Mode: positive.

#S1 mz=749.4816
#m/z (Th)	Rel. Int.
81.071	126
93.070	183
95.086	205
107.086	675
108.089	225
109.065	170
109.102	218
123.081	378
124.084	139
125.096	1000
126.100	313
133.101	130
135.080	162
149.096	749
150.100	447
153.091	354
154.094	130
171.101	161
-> Tentative composition C42H69O11+. This scan alone may not settle the call. Estimated probability 0.86. RT = 13.4 min.
Peak assignments: 171.101 C9H15O3+; 153.091 C9H13O2+; 149.096 C10H13O+; 135.080 C9H11O+; 133.101 C10H13+; 125.096 C8H13O+; 123.081 C8H11O+; 109.102 C8H13+; 109.065 C7H9O+; 107.086 C8H11+; 95.086 C7H11+; 93.070 C7H9+; 81.071 C6H9+

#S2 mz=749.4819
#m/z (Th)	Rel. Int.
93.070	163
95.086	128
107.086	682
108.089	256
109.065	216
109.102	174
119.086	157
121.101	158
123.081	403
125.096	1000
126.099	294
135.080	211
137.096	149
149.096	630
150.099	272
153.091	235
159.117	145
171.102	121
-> The ion is C42H69O11+. This scan alone may not settle the call. Estimated probability 0.93. RT = 13.4 min.
Peak assignments: 171.102 C9H15O3+; 159.117 C12H15+; 153.091 C9H13O2+; 149.096 C10H13O+; 137.096 C9H13O+; 135.080 C9H11O+; 125.096 C8H13O+; 123.081 C8H11O+; 121.101 C9H13+; 119.086 C9H11+; 109.102 C8H13+; 109.065 C7H9O+; 107.086 C8H11+; 95.086 C7H11+; 93.070 C7H9+

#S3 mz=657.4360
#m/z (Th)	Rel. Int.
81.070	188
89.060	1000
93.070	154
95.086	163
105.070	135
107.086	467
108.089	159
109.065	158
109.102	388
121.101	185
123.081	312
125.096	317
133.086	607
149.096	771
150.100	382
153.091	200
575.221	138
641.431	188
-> Tentatively C=CC=CCCC1OC2CCC3(C)OC4C(O)CC5(C)OC(CCC=C(C)C(C)=CC=O)C(C)CC5OC4CC3OC2CCC1(C)O or a related isomer (C39H60O8, [M+H]+). Estimated probability 0.51. RT = 13.4 min.
Peak assignments: 153.091 C9H13O2+; 149.096 C10H13O+; 125.096 C8H13O+; 123.081 C8H11O+; 121.101 C9H13+; 109.102 C8H13+; 109.065 C7H9O+; 107.086 C8H11+; 105.070 C8H9+; 95.086 C7H11+; 93.070 C7H9+; 81.070 C6H9+
Ranked candidates for C39H60O8 [M+H]+: C=CC=CCCC1OC2CCC3(C)OC4C(O)CC5(C)OC(CCC=C(C)C(C)=CC=O)C(C)CC5OC4CC3OC2CCC1(C)O, p=29%; C=CC=CCCC1CC(C)(O)CC2OC3CC4OC5CC(C)C(CCC=C(C)C(C)=CC=O)OC5(C)CC(O)C4OC3(C)CCC2O1, p=9%; other, p=62%

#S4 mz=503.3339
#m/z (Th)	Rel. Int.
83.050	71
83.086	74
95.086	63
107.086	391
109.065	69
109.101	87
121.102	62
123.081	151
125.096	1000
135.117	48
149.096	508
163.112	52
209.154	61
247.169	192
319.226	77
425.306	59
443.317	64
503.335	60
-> Tentative formulas, best first: C28H48NaO6+ (92% of fragment height). Low-mass fragments fit 163.112 C11H15O+, 149.096 C10H13O+, 125.096 C8H13O+, 123.081 C8H11O+, 121.102 C9H13+, 109.101 C8H13+, 109.065 C7H9O+, 107.086 C8H11+, 95.086 C7H11+. RT = 13.4 min

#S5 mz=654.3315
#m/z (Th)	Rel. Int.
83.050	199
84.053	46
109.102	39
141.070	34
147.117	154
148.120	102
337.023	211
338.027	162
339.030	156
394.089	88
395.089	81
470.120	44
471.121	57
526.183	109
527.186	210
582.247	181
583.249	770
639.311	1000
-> Tentative composition C33H54NO8P2+. This scan alone may not settle the call. Estimated probability 0.76. RT = 13.6 min.
Peak assignments: 639.311 C32H51NO8P2+•; 338.027 C18H12O3P2+•; 337.023 C11H15O8P2+; 147.117 C11H15+; 83.050 C5H7O+

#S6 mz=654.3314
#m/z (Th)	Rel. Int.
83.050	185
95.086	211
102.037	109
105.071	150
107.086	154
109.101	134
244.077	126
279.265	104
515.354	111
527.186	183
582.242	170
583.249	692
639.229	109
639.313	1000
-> Tentative composition C33H54NO8P2+. This scan alone may not settle the call. RT = 13.6 min

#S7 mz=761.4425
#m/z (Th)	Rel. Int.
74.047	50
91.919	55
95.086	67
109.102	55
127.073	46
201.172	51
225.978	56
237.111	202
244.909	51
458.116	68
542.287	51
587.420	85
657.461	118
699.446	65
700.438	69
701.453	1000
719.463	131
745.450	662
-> Tentative composition C40H66NaO12+. Another ion of the same compound would help confirm this. RT = 13.6 min

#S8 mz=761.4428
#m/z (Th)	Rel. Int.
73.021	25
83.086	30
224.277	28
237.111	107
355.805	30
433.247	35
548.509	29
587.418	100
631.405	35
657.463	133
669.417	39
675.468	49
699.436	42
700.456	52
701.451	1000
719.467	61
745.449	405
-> Tentative composition C40H66NaO12+. Another ion of the same compound would help confirm this. RT = 13.7 min

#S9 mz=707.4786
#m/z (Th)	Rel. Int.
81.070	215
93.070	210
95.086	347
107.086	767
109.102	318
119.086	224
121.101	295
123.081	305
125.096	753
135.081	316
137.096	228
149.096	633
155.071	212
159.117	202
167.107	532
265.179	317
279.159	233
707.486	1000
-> Tentative formulas, best first: C46H63N2O4+ (100% of fragment height). Low-mass fragments fit 159.117 C12H15+, 155.071 C8H11O3+, 149.096 C10H13O+, 137.096 C9H13O+, 135.081 C9H11O+, 125.096 C8H13O+, 123.081 C8H11O+, 121.101 C9H13+, 119.086 C9H11+, 109.102 C8H13+, 107.086 C8H11+, 95.086 C7H11+, 93.070 C7H9+, 81.070 C6H9+. RT = 13.7 min

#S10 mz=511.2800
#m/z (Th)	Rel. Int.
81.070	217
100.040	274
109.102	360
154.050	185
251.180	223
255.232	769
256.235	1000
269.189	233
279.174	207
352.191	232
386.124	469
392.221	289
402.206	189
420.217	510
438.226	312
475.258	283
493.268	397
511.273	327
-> Likely formula C29H38N2O6 ([M+H]+, ion C29H39N2O6+). Estimated probability 0.94. RT = 13.7 min.
Peak assignments: 420.217 C26H30NO4+ loss of C3H9NO2; 402.206 C23H30O6+•; 392.221 C22H32O6+•; 352.191 C22H26NO3+; 279.174 C20H23O+; 255.232 C16H31O2+; 251.180 C19H23+; 154.050 C7H8NO3+; 109.102 C8H13+; 100.040 C4H6NO2+; 81.070 C6H9+

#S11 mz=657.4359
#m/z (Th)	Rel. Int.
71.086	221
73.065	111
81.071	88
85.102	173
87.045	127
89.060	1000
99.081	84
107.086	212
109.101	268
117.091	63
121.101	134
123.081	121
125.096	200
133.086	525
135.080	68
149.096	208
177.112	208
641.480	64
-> Likely formula C39H60O8 ([M+H]+, ion C39H61O8+). This scan alone may not settle the call. Estimated probability 0.73. RT = 13.7 min.
Peak assignments: 149.096 C10H13O+; 135.080 C9H11O+; 125.096 C8H13O+; 123.081 C8H11O+; 121.101 C9H13+; 117.091 C6H13O2+; 109.101 C8H13+; 107.086 C8H11+; 99.081 C6H11O+; 87.045 C4H7O2+; 85.102 C6H13+; 81.071 C6H9+; 73.065 C4H9O+; 71.086 C5H11+
Ranked candidates for C39H60O8 [M+H]+: C=CC=CCCC1OC2CCC3(C)OC4C(O)CC5(C)OC(CCC=C(C)C(C)=CC=O)C(C)CC5OC4CC3OC2CCC1(C)O, p=21%; C=CC=CCCC1CC(C)(O)CC2OC3CC4OC5CC(C)C(CCC=C(C)C(C)=CC=O)OC5(C)CC(O)C4OC3(C)CCC2O1, p=6%; other, p=73%

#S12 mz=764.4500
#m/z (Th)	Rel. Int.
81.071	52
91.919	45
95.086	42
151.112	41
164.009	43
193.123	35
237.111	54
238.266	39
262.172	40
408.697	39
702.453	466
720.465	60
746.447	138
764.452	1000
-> Low-mass fragments fit 151.112 C10H15O+, 95.086 C7H11+. RT = 13.7 min

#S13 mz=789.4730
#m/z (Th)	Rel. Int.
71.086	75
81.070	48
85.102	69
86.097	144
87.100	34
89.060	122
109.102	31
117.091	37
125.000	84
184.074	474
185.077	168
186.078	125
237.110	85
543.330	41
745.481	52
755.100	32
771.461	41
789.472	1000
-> Low-mass fragments fit 117.091 C6H13O2+, 109.102 C8H13+, 89.060 C4H9O2+, 86.097 C5H12N+, 81.070 C6H9+, 71.086 C5H11+. Possible markers: 89.060 (polyethylene glycol unit). RT = 13.9 min

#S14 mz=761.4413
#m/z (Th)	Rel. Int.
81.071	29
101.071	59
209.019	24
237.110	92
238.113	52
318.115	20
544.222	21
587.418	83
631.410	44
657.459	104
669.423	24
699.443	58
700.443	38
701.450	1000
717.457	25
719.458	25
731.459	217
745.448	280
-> Tentative composition C40H66NaO12+. Another ion of the same compound would help confirm this. Estimated probability 0.59. RT = 13.9 min.
Peak assignments: 701.450 C37H65O12+ loss of C3HNa; 657.459 C36H65O10+; 587.418 C32H59O9+; 237.110 C11H18NaO4+

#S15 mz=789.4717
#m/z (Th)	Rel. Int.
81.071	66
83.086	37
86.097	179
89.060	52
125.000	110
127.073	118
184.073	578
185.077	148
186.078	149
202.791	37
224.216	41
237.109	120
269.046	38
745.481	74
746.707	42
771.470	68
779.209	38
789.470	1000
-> Low-mass fragments fit 89.060 C4H9O2+, 86.097 C5H12N+, 83.086 C6H11+. RT = 14.0 min

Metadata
Mass spectrometer: Q Exactive
Study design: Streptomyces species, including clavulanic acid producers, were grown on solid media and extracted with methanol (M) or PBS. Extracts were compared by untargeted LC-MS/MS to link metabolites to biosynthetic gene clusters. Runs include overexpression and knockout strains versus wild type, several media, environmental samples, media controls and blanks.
This injection: medium: YMS; extract: methanol; run type: medium control
Dataset: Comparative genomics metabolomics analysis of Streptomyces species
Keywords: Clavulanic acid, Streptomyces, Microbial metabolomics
